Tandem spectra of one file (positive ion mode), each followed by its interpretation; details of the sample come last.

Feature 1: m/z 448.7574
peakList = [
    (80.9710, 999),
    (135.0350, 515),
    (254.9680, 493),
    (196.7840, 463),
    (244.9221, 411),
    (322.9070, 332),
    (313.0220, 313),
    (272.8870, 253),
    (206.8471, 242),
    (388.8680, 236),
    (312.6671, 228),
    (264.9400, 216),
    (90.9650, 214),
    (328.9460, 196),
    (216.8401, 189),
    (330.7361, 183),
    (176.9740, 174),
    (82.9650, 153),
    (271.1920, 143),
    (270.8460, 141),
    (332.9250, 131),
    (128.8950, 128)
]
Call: Reads as inorganic or metal-containing ion. Confidence 0.65. RT 473 s.

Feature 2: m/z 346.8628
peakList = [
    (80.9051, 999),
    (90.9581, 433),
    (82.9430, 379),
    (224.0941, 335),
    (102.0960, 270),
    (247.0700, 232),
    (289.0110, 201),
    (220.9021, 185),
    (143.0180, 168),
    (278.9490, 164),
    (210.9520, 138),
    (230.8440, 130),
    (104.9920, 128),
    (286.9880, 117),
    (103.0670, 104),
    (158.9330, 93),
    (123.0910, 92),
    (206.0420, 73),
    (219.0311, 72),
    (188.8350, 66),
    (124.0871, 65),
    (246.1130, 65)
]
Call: Unknown. RT 473 s.

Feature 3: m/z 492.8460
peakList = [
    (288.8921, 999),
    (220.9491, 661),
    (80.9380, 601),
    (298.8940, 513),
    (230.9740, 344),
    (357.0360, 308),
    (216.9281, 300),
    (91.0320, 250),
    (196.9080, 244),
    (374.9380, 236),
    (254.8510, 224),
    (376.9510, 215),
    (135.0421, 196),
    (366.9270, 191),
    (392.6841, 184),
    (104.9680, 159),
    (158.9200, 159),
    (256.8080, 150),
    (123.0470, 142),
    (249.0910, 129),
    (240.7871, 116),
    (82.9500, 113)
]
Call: Reads as inorganic or metal-containing ion. Confidence 0.65. RT 474 s.

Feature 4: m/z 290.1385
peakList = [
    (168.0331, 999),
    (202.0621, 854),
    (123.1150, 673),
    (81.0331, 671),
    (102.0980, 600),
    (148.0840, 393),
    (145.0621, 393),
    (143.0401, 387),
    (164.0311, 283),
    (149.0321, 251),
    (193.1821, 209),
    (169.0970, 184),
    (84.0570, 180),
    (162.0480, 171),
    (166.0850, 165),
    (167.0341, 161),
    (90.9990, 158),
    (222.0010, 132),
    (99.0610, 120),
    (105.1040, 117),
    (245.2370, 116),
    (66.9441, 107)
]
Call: Tentative composition C16H20NO4+. Much of the strong signal is not assigned to this ion. RT 475 s.

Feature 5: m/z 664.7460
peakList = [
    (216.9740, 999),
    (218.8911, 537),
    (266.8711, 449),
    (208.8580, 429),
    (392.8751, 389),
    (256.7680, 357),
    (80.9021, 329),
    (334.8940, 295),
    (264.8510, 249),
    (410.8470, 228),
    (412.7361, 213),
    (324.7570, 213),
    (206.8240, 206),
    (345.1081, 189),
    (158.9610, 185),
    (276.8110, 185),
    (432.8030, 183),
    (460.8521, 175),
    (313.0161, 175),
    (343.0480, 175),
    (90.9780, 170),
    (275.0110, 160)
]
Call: Reads as inorganic or metal-containing ion. Confidence 0.65. RT 475 s.

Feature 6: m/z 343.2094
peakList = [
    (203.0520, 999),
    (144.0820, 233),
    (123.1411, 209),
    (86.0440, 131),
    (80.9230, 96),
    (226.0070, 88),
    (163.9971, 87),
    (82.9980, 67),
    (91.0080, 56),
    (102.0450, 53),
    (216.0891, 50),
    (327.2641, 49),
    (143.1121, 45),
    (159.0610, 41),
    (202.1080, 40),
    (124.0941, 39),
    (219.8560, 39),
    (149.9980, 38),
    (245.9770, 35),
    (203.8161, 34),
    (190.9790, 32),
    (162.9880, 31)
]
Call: Tentative composition C16H32NaO6+. Confidence 0.58. RT 476 s.
Peaks:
  82.9980 H3O5+
  203.0520 C6H12NaO6+

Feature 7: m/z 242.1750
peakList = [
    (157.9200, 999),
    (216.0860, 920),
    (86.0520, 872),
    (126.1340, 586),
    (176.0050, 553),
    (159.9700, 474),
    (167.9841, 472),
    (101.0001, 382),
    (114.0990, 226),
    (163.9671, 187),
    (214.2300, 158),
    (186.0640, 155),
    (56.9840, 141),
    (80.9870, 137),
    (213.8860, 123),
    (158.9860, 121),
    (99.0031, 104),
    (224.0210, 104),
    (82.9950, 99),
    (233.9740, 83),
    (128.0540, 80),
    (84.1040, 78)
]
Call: Tentative composition C13H24NO3+. Much of the strong signal is not assigned to this ion. RT 477 s.

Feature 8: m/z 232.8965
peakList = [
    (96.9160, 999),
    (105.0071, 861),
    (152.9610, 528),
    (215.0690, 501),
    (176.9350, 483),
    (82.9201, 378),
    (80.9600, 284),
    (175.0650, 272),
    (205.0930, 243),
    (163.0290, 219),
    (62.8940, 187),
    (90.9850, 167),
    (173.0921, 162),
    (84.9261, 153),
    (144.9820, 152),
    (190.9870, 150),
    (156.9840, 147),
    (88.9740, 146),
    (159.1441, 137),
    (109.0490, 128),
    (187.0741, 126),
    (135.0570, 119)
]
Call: Unknown. RT 478 s.

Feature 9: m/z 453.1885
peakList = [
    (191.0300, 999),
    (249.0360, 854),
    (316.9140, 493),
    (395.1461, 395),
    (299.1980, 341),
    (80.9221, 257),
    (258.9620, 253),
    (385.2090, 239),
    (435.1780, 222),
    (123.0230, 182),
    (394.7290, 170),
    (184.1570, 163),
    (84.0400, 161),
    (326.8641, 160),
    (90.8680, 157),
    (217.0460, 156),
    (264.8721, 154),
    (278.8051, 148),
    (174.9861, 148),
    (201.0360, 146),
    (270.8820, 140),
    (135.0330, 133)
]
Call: Tentative composition C24H30NaO7+. RT 478 s.

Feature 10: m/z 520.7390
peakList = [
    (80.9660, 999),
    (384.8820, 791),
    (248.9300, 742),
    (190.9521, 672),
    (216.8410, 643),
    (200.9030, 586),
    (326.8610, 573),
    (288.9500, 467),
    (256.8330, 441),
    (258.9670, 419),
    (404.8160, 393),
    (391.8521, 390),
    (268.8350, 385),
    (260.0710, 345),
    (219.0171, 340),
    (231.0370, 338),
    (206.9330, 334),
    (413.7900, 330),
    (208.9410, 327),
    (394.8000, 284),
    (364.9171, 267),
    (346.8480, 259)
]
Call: Reads as inorganic or metal-containing ion. Confidence 0.65. RT 478 s.

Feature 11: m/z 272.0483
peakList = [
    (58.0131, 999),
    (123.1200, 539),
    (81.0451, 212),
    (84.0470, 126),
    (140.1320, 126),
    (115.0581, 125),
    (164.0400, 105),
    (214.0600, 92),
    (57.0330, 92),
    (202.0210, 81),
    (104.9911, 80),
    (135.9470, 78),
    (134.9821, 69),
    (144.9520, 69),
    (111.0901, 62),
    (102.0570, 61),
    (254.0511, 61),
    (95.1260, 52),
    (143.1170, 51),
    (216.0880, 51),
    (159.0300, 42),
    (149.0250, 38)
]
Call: Unknown. RT 479 s.

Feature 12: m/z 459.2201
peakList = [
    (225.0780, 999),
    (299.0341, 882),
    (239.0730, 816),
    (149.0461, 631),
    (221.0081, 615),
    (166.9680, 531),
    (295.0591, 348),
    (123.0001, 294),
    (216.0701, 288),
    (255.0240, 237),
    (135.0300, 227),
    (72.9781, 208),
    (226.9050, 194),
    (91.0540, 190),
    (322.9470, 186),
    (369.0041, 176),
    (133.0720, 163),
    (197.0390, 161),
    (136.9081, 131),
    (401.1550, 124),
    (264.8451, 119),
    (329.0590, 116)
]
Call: No annotation. RT 479 s.

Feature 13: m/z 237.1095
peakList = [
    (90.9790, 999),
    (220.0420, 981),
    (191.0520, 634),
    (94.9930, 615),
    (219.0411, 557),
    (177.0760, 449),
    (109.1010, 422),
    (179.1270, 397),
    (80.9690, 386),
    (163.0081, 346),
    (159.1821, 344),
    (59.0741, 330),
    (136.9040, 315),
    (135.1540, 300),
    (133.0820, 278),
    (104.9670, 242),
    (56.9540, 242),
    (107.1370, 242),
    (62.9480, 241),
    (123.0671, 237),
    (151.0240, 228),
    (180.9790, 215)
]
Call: No annotation. RT 480 s.

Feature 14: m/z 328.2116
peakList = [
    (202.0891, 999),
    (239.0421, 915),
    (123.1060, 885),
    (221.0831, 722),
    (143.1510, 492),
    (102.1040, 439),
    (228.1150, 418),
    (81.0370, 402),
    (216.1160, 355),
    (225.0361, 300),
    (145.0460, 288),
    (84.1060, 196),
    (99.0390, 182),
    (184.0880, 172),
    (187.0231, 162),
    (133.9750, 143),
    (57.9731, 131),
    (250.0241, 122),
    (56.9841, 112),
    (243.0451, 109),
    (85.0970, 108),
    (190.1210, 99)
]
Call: Tentative composition C17H30NO5+. This scan alone may not settle the call. Much of the strong signal is not assigned to this ion. RT 481 s.

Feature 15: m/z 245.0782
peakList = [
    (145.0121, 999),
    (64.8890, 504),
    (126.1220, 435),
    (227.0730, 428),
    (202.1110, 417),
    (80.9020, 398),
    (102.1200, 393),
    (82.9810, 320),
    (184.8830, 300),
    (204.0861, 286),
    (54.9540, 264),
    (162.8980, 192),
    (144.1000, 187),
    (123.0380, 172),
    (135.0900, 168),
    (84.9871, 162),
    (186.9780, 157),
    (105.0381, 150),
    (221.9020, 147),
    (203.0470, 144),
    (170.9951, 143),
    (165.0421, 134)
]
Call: Tentative composition C12H14NaO4+. This scan alone may not settle the call. RT 481 s.

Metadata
Sample origin: Homo sapiens
Acquired on: Orbitrap Eclipse
Material: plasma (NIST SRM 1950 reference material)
Method: MS/MS in quadrupole linear ion trap
Project: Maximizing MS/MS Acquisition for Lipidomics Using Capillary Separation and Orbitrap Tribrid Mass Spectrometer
